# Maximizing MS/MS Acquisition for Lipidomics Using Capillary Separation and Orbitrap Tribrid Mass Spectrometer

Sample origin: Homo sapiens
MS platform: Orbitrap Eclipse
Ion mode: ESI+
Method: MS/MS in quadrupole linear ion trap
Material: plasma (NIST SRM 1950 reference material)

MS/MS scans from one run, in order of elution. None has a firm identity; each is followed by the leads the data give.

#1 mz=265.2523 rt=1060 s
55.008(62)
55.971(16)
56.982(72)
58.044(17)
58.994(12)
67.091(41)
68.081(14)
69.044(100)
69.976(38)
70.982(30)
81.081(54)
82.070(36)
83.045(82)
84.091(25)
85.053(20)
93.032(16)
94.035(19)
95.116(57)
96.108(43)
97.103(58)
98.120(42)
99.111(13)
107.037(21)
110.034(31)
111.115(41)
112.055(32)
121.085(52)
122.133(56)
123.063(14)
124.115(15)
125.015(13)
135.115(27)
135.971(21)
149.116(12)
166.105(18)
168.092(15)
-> The ion is C18H33O+. A better scan would help confirm this. Much of the strong signal is not assigned to this ion.

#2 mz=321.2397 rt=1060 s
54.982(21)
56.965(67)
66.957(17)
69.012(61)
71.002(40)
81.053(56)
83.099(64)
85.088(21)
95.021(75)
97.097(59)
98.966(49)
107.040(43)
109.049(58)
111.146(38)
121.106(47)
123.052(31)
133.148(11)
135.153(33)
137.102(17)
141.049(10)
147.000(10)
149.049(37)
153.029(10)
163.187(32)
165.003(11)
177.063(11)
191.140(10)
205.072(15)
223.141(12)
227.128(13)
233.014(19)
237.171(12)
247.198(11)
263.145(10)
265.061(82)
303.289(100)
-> Not annotated.

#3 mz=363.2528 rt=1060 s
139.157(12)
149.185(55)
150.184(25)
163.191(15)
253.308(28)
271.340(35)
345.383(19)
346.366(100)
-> Tentative composition C22H35O4+. Much of the strong signal is not assigned to this ion.

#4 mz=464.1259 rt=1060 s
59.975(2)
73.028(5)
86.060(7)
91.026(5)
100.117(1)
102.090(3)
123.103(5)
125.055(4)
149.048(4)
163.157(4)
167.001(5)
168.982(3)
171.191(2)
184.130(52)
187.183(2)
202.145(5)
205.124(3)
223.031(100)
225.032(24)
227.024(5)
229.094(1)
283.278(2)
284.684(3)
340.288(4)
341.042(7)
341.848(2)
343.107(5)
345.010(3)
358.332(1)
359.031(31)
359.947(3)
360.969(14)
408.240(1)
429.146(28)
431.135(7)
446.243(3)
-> Likely siloxane background ion. A better scan would help confirm this.

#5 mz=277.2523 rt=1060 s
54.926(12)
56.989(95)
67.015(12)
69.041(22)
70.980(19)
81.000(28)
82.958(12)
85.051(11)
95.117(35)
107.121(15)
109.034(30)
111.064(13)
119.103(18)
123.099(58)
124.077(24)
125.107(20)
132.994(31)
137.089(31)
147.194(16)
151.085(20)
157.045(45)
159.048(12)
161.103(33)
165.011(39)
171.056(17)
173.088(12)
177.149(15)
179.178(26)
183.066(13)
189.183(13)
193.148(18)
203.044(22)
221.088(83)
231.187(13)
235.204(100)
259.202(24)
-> Tentative composition C19H33O+. Much of the strong signal is not assigned to this ion.

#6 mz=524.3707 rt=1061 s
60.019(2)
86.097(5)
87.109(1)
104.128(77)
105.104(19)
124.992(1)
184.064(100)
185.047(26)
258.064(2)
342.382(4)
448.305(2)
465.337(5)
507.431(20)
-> Tentative composition C26H55NO7P+.

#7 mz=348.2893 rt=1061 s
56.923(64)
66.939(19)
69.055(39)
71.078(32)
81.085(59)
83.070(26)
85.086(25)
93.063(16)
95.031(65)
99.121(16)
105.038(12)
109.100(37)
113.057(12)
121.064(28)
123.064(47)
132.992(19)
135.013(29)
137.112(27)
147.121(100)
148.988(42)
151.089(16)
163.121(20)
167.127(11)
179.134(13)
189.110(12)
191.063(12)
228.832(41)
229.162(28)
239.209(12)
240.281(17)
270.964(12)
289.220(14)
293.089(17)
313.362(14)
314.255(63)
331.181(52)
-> Tentative composition C22H38NO2+. Much of the strong signal is not assigned to this ion.

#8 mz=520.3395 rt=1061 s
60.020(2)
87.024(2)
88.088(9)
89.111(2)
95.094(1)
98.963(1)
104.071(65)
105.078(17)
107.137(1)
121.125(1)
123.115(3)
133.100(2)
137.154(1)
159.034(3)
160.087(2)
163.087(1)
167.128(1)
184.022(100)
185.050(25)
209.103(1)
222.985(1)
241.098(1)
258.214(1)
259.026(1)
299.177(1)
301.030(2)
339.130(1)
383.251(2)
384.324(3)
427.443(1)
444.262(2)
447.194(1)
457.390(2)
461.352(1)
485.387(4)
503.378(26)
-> The ion is C26H51NO7P+. A better scan would help confirm this. Much of the strong signal is not assigned to this ion.

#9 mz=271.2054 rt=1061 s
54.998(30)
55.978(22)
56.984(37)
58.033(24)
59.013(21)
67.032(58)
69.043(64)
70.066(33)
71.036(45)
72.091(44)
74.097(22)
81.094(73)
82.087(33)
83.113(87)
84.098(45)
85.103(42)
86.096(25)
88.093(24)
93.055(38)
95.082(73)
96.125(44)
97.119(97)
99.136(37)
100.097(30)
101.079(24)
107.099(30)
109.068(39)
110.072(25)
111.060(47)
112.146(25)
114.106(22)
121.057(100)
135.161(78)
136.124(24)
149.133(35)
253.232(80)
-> No annotation.

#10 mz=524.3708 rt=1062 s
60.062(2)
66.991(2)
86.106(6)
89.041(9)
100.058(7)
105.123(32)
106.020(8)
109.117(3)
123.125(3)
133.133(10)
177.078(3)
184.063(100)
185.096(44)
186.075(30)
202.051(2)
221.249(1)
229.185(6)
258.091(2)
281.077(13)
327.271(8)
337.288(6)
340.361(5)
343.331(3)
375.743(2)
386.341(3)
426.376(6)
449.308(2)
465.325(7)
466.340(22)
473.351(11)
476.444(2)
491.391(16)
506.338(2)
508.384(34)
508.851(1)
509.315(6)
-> The ion is C26H55NO7P+. A better scan would help confirm this.

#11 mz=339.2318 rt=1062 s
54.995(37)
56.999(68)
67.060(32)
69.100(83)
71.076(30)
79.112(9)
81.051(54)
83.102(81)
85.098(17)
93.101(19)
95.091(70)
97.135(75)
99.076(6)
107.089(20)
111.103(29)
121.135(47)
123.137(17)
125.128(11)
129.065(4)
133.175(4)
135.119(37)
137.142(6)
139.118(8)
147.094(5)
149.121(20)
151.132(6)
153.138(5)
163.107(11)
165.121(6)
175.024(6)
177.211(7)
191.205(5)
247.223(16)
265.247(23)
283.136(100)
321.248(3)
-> Tentative composition C23H31O2+. A better scan would help confirm this. Much of the strong signal is not assigned to this ion.

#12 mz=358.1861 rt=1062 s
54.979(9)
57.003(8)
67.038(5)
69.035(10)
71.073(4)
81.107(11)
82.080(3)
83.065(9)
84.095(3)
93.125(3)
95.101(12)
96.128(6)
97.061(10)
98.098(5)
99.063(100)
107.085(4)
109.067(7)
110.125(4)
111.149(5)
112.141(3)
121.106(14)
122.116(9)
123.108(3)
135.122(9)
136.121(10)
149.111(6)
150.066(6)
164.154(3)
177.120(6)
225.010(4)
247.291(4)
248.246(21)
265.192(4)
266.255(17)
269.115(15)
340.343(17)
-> Tentative composition C17H28NO7+. A better scan would help confirm this. Much of the strong signal is not assigned to this ion.

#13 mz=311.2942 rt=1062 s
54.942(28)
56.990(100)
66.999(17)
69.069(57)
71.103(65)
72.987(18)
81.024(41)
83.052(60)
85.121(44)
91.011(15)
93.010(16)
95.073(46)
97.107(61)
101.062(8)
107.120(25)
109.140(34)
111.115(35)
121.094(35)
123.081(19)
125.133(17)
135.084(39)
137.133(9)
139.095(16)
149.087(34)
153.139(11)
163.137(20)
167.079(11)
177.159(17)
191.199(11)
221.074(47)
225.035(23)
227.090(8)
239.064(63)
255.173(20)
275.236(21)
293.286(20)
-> Tentative composition C20H39O2+. Much of the strong signal is not assigned to this ion.

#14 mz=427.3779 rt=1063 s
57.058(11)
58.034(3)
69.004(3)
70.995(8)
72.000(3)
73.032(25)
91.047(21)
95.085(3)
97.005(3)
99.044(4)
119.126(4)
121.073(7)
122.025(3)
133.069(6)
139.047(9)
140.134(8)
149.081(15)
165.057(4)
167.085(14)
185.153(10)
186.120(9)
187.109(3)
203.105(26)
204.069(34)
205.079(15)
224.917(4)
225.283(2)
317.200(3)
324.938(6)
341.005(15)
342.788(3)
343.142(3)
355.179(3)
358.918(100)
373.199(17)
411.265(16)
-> Tentative composition C26H51O4+. Much of the strong signal is not assigned to this ion.

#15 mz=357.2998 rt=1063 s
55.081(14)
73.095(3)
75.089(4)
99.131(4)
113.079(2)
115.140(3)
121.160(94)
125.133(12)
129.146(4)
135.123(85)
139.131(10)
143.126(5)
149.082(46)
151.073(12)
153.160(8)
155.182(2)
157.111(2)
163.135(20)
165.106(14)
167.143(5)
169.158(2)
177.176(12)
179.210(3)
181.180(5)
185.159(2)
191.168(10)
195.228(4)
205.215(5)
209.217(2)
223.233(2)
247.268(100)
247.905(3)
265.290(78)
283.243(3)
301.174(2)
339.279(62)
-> The ion is C21H41O4+. A better scan would help confirm this. Much of the strong signal is not assigned to this ion.
